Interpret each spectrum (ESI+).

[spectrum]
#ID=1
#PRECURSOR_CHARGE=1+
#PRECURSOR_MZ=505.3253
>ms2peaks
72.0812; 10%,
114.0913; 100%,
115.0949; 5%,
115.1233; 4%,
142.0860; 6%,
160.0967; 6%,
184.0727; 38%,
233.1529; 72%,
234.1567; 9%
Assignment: Small ions: 160.0967 C7H14NO3+, 114.0913 C6H12NO+, 72.0812 C4H10N+. Formula candidates: C28H45N2O6+, score 0.49. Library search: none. Retention 8.9 min.

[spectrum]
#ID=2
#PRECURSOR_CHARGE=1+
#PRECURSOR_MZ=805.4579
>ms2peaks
114.0911; 4%,
160.0963; 3%,
165.0541; 11% "C9H9O3+",
182.0783; 6% "C7H13NNaO3+",
233.1528; 20% "C15H21O2+",
234.1563; 11%,
235.1589; 5%,
255.1344; 5%,
414.2240; 100% "C22H33NNaO5+",
415.2272; 10%
Assignment: [2M+Na]+ of C22H33NO5; best candidate, uncertain: Berkedrimane A, CC(=O)NC(C(=O)OC1CCC(C)(C)C2CC=C3C(=O)OCC3C12C)C(C)C. Class: Naphthofurans. Another ion of the same compound would help confirm this. Confidence 0.53. Retention 8.9 min.

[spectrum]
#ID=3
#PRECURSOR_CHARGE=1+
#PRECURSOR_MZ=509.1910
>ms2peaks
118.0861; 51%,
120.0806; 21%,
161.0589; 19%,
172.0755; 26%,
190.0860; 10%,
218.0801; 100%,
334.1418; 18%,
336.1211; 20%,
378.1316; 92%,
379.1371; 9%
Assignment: Small ions: 120.0806 C8H10N+, 118.0861 C5H12NO2+. Formula candidates: C27H29N2O8+, score 0.11. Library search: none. Retention 8.9 min.

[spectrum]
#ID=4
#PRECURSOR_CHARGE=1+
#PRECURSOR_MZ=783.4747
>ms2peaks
72.0813; 16% "C4H10N+",
114.0913; 20% "C6H12NO+",
118.0862; 8% "C5H12NO2+",
142.0859; 9% "C7H12NO2+",
160.0963; 10% "C7H14NO3+",
233.1530; 100% "C15H21O2+",
234.1564; 8%,
397.1265; 4%,
439.1378; 28% "C24H23O8+",
440.1405; 7%
Assignment: Ion C44H67N2O10+, likely [2M+H]+ of C22H33NO5; structure open. Another ion of the same compound would help confirm this. Confidence 0.73. Retention 8.9 min.

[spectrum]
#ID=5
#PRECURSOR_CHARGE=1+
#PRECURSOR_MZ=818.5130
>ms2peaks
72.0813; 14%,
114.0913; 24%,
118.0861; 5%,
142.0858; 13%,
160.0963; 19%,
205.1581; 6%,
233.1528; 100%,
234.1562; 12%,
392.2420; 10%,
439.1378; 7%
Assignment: Small ions: 114.0913 C6H12NO+, 72.0813 C4H10N+. Formula: undetermined. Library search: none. Retention 8.9 min.

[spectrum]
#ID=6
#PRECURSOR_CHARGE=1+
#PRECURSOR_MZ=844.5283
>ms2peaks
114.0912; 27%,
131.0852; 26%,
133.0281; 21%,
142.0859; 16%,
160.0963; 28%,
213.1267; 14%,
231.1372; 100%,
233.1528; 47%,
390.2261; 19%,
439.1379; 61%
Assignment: Small ions: 131.0852 C10H11+, 114.0912 C6H12NO+. Formula: undetermined. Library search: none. Retention 8.9 min.

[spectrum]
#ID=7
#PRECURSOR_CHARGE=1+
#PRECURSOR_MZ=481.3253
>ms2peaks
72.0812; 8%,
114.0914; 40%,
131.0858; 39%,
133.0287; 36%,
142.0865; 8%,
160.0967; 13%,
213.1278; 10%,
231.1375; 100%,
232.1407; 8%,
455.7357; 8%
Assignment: Small ions: 160.0967 C7H14NO3+, 142.0865 C7H12NO2+, 131.0858 C10H11+, 114.0914 C6H12NO+, 72.0812 C4H10N+. Formula candidates: C26H45N2O6+, score 0.45. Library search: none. Retention 8.9 min.

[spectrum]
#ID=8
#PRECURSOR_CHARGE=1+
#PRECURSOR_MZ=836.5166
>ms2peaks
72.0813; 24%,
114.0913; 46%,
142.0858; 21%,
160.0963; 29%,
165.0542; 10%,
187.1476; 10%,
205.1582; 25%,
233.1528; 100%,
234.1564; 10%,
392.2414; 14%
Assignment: Small ions: 114.0913 C6H12NO+, 72.0813 C4H10N+. Formula: undetermined. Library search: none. Retention 9.0 min.

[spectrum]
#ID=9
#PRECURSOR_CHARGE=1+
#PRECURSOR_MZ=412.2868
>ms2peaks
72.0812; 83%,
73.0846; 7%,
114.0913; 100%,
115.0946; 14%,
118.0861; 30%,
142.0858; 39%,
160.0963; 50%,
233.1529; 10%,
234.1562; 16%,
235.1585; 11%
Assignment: Ion C22H39N2O5+, likely [M+NH4]+ of C22H35NO5; structure open. What was isolated is the M+1 isotope of that ion. Confidence 0.76. Retention 9.0 min.

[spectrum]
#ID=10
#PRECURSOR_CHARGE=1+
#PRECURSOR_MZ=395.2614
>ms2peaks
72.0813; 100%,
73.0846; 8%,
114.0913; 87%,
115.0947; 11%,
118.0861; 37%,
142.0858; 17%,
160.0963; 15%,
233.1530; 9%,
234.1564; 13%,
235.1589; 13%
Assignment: Small ions: 118.0861 C5H12NO2+, 114.0913 C6H12NO+, 72.0813 C4H10N+. Formula: undetermined. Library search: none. Retention 9.0 min.

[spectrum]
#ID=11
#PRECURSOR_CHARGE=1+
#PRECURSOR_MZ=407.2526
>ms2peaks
72.0813; 28% "C4H10N+",
114.0912; 38% "C6H12NO+",
131.0852; 85% "C10H11+",
133.0280; 77% "C8H5O2+",
145.1007; 26% "C11H13+",
149.0592; 24% "C9H9O2+",
161.0591; 33% "C10H9O2+",
195.1162; 19% "C15H15+",
213.1266; 26% "C15H17O+",
231.1372; 100% "C15H19O2+"
Assignment: [M+NH4]+ of C22H31NO5; best candidate, uncertain: Purpuride D, CC(=O)NC(C(=O)OC1CCC(C)(C)C2C=CC3=C(COC3=O)C12C)C(C)C. Confidence 0.67. Retention 9.0 min.
Possible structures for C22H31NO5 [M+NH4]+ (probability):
0.67 Purpuride D, CC(=O)NC(C(=O)OC1CCC(C)(C)C2C=CC3=C(COC3=O)C12C)C(C)C
0.33 other

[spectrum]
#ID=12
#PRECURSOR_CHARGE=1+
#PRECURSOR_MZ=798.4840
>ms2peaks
72.0813; 20% "C4H10N+",
114.0913; 37% "C6H12NO+",
131.0852; 43% "C10H11+",
133.0281; 39% "C8H5O2+",
142.0859; 21% "C7H12NO2+",
160.0963; 32% "C7H14NO3+",
213.1268; 21% "C15H17O+",
231.1373; 100% "C15H19O2+",
232.1407; 29%,
233.1529; 69% "C15H21O2+"
Assignment: Best ion formula, uncertain: C40H64N9O8+. Another ion of the same compound would help confirm this. Confidence 0.76. Retention 9.0 min.

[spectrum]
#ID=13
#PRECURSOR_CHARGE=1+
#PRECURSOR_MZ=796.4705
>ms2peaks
114.0912; 22% "C6H12NO+",
131.0852; 40% "C10H11+",
133.0280; 35% "C8H5O2+",
142.0858; 13% "C7H12NO2+",
145.1006; 12% "C11H13+",
160.0962; 18% "C7H14NO3+",
161.0591; 16% "C10H9O2+",
187.1475; 13% "C14H19+",
213.1266; 20% "C15H17O+",
231.1371; 100% "C15H19O2+"
Assignment: Ion C44H66N3O10+, likely [2M+NH4]+ of C22H31NO5; structure open. Another ion of the same compound would help confirm this. Confidence 0.85. Retention 9.0 min.

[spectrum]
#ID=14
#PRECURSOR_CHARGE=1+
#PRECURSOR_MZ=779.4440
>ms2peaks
72.0813; 28% "C4H10N+",
114.0914; 32% "C6H12NO+",
131.0853; 78% "C10H11+",
133.0281; 71% "C8H5O2+",
145.1008; 25% "C11H13+",
149.0594; 23% "C9H9O2+",
161.0592; 27% "C10H9O2+",
175.0750; 16% "C11H11O2+",
213.1269; 27% "C15H17O+",
231.1373; 100% "C15H19O2+"
Assignment: Best ion formula, uncertain: C44H63N2O10+. Another ion of the same compound would help confirm this. Confidence 0.74. Retention 9.0 min.

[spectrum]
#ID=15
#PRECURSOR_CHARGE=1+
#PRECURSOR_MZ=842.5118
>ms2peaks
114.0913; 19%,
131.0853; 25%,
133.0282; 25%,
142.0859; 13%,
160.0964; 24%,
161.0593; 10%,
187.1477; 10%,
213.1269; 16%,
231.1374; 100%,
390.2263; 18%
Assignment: Small ions: 131.0853 C10H11+, 114.0913 C6H12NO+. Formula: undetermined. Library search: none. Retention 9.0 min.

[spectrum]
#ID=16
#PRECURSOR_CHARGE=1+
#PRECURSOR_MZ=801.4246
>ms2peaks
72.0812; 23% "C4H10N+",
114.0913; 38% "C6H12NO+",
131.0852; 13% "C10H11+",
142.0859; 24% "C7H12NO2+",
160.0963; 39% "C7H14NO3+",
231.1373; 25% "C15H19O2+",
232.1407; 11%,
233.1532; 45% "C15H21O2+",
234.1565; 25%,
412.2084; 100% "C22H31NNaO5+"
Assignment: Ion C44H62N2NaO10+, likely [2M+Na]+ of C22H31NO5; structure open. Another ion of the same compound would help confirm this. Confidence 0.80. Retention 9.0 min.

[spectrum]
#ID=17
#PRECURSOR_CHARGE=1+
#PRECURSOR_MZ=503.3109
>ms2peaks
114.0912; 100% "C6H12NO+",
131.0852; 16% "C10H11+",
133.0281; 17% "C8H5O2+",
161.0597; 7% "C10H9O2+",
212.1288; 26% "C11H18NO3+",
213.1280; 9% "C15H17O+",
231.1376; 18% "C15H19O2+",
306.1571; 9%,
330.1683; 4% "C19H24NO4+",
372.1784; 25% "C21H26NO5+"
Assignment: Best ion formula, uncertain: C28H43N2O6+. Confidence 0.59. Retention 9.1 min.

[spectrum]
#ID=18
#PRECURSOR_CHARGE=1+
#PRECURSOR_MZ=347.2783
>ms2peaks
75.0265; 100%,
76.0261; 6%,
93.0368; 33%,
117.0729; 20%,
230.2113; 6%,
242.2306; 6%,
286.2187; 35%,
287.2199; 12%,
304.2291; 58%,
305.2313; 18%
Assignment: Best ion formula, uncertain: C20H35N4O+. Possibly formed in the source. Some main peaks are unassigned, so the spectrum may be mixed. Retention 9.1 min.

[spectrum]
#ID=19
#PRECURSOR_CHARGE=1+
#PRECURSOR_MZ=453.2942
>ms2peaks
72.0813; 21% "C4H10N+",
114.0913; 32% "C6H12NO+",
131.0853; 57% "C10H11+",
133.0282; 49% "C8H5O2+",
145.1008; 20% "C11H13+",
160.0964; 18% "C7H14NO3+",
161.0592; 21% "C10H9O2+",
213.1268; 23% "C15H17O+",
231.1374; 100% "C15H19O2+",
412.2086; 44%
Assignment: Best ion formula, uncertain: C24H41N2O6+. Another ion of the same compound would help confirm this. Confidence 0.78. Retention 9.1 min.

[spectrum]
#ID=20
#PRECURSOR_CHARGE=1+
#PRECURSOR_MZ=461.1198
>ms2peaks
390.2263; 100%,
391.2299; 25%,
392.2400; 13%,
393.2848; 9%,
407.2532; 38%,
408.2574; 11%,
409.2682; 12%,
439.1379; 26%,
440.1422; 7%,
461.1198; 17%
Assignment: Composition C24H22NaO8+; not identified further. Another ion of the same compound would help confirm this. Some main peaks are unassigned, so the spectrum may be mixed. Retention 9.1 min.

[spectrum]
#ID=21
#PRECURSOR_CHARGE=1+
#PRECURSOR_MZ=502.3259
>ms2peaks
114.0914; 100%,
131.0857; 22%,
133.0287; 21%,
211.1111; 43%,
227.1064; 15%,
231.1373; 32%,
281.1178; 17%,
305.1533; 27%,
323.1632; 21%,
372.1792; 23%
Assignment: Small ions: 131.0857 C10H11+, 114.0914 C6H12NO+. Formula: undetermined. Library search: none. Retention 9.1 min.

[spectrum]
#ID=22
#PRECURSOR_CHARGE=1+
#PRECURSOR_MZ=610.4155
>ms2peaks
72.0813; 100% "C4H10N+",
86.0968; 47% "C5H12N+",
238.1794; 29% "C14H24NO2+",
256.1904; 29% "C14H26NO3+",
305.0964; 32% "C23H13O+",
309.2539; 32% "C18H33N2O2+",
337.2469; 43%,
507.1577; 50%,
509.1344; 24%,
551.1475; 47%
Assignment: Best ion formula, uncertain: C31H56N5O7+. Confidence 0.80. Retention 9.2 min.

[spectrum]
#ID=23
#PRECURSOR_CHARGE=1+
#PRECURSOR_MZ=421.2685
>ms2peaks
86.0967; 21% "C5H12N+",
128.1068; 41% "C7H14NO+",
131.0853; 80% "C10H11+",
133.0282; 74% "C8H5O2+",
145.1006; 27% "C11H13+",
149.0593; 20% "C9H9O2+",
161.0592; 34% "C10H9O2+",
213.1270; 27% "C15H17O+",
231.1373; 100% "C15H19O2+",
376.2570; 38%
Assignment: Best ion formula, uncertain: C23H37N2O5+. Confidence 0.51. Retention 9.2 min.

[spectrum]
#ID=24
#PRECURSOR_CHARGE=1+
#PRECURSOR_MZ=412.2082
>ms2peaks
72.0813; 34% "C4H10N+",
114.0913; 43% "C6H12NO+",
115.0949; 6%,
118.0862; 12% "C5H12NO2+",
142.0859; 18% "C7H12NO2+",
160.0963; 22% "C7H14NO3+",
182.0783; 36% "C7H13NNaO3+",
234.1569; 7%,
235.1596; 4%,
412.2085; 100% "C22H31NNaO5+ precursor"
Assignment: Ion C22H31NNaO5+, likely [M+Na]+ of C22H31NO5; structure open. Class: Naphthofurans. Another ion of the same compound would help confirm this. Confidence 0.88. Retention 9.2 min.

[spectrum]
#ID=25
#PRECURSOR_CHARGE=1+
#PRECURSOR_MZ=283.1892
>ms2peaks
81.0705; 9% "C6H9+",
83.0131; 42% "C4H3O2+",
95.0863; 10% "C7H11+",
109.1017; 9% "C8H13+",
139.0749; 100% "C8H11O2+",
151.1476; 13% "C11H19+",
167.0701; 8% "C9H11O3+",
201.1634; 11% "C15H21+ (CH6O4 lost)",
219.0808; 12%,
247.1703; 17% "C16H23O2+ (2 H2O lost)"
Assignment: Best ion formula, uncertain: C16H27O4+. Confidence 0.82. Retention 9.2 min.
Possible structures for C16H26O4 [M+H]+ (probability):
0.11 CCCCCCCC(=O)OC12C=CC(O)CC1OCC2
0.89 other

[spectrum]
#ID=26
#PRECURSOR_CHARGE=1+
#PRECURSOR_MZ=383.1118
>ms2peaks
151.0387; 100% "C8H7O3+",
152.0419; 4%,
187.0749; 4% "C12H11O2+",
215.0698; 69% "C13H11O3+",
216.0731; 7%,
233.0804; 58% "C13H13O4+",
234.0844; 7%,
327.0985; 12%,
383.1125; 3% "C21H19O7+ precursor"
Assignment: [M+H]+ of C21H18O7; best candidate, uncertain: mitorubrin, CC=CC1=CC2=CC(=O)C(C)(OC(=O)c3c(C)cc(O)cc3O)C(=O)C2=CO1. Confidence 0.56. Retention 9.2 min.
Possible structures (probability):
0.56 mitorubrin, CC=CC1=CC2=CC(=O)C(C)(OC(=O)c3c(C)cc(O)cc3O)C(=O)C2=CO1 as [M+H]+
0.03 Purpurquinone C, CC=CC1=CC2=CC(=O)C(C)(OC(=O)c3c(C)cc(O)cc3O)C(=O)C2(O)CO1 as [M+H-H2O]+
0.03 Talaraculone F, Cc1cc(O)cc(O)c1C(=O)OC1C2=COC(C=CCO)=CC2=CC(=O)C1(C)O as [M+H-H2O]+
0.38 other

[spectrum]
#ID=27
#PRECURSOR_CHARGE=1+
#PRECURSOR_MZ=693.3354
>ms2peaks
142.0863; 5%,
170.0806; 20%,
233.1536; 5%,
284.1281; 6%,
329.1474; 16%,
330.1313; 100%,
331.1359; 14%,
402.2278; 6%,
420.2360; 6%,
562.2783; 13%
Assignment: Formula candidates: C38H49N2O10+, score 0.08. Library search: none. Retention 9.2 min.

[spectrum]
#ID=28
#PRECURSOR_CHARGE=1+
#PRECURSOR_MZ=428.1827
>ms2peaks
72.0813; 65% "C4H10N+",
81.0704; 20% "C6H9+",
114.0913; 70% "C6H12NO+",
133.1014; 25% "C10H13+",
142.0862; 23% "C7H12NO2+",
160.0970; 27% "C7H14NO3+",
187.1479; 35% "C14H19+",
205.1582; 54% "C14H21O+",
233.1530; 100% "C15H21O2+",
234.1581; 26%
Assignment: Ion C22H31KNO5+, likely [M+K]+ of C22H31NO5; structure open. Another ion of the same compound would help confirm this. Confidence 0.75. Retention 9.3 min.

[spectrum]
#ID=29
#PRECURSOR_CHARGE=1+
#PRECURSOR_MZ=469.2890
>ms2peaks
72.0449; 58% "C3H6NO+",
111.0806; 26% "C7H11O+",
114.0550; 86% "C5H8NO2+",
127.0752; 8% "C7H11O2+",
138.0552; 9% "C7H8NO2+",
140.0338; 18% "C6H6NO3+",
156.0650; 52% "C7H10NO3+",
267.1957; 8% "C16H27O3+",
338.2308; 100% "C19H32NO4+",
339.2354; 19%
Assignment: Best ion formula, uncertain: C24H41N2O7+. Confidence 0.51. Retention 9.3 min.

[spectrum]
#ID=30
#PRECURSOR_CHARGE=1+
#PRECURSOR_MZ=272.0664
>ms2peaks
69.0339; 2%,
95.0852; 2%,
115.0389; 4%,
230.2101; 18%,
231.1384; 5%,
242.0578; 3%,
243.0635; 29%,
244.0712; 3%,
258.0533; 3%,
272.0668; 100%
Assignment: Best ion formula, uncertain: C16H11NNaO2+. Retention 9.4 min.

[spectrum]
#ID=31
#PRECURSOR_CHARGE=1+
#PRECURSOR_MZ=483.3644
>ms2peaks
187.1112; 17% "C13H15O+",
205.1222; 8% "C13H17O2+",
270.2595; 6%,
279.2787; 6%,
318.1273; 6%,
421.3631; 42% "C25H50NaO3+ (CH2O3 lost)",
422.3683; 8%,
437.3594; 32% "C25H50NaO4+ (CH2O2 lost)",
465.3577; 8%,
483.3652; 100% "C26H52NaO6+ precursor"
Assignment: Ion C26H52NaO6+, likely [M+Na]+ of C26H52O6; structure open. This scan alone may not settle the call. Confidence 0.72. Retention 9.5 min.

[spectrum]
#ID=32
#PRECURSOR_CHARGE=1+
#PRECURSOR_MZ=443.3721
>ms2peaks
67.0548; 33% "C5H7+",
69.0704; 46% "C5H9+",
81.0703; 81% "C6H9+",
93.0703; 30% "C7H9+",
95.0858; 100% "C7H11+",
107.0855; 48% "C8H11+",
109.1013; 80% "C8H13+",
121.1011; 43% "C9H13+",
123.1168; 33% "C9H15+",
135.1167; 38% "C10H15+"
Assignment: Best ion formula, uncertain: C26H51O5+. Confidence 0.70. Retention 9.5 min.

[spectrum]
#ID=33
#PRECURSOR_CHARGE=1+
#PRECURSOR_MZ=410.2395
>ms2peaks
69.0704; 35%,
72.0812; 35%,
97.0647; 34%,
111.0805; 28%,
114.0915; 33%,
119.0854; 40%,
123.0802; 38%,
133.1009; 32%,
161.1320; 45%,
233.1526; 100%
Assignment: Small ions: 161.1320 C12H17+, 133.1009 C10H13+, 119.0854 C9H11+, 114.0915 C6H12NO+, 111.0805 C7H11O+, 97.0647 C6H9O+, 72.0812 C4H10N+, 69.0704 C5H9+. Formula: undetermined. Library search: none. Retention 9.6 min.

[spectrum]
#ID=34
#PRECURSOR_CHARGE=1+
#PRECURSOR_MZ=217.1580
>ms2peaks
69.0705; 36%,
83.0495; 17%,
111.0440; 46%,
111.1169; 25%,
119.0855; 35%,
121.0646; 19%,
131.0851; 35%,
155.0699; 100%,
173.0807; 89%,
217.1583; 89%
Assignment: Best ion formula, uncertain: C15H21O+. Retention 9.6 min.

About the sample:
The study covers: Bacteria, Fungi
MS platform: Q Exactive Plus
Preparation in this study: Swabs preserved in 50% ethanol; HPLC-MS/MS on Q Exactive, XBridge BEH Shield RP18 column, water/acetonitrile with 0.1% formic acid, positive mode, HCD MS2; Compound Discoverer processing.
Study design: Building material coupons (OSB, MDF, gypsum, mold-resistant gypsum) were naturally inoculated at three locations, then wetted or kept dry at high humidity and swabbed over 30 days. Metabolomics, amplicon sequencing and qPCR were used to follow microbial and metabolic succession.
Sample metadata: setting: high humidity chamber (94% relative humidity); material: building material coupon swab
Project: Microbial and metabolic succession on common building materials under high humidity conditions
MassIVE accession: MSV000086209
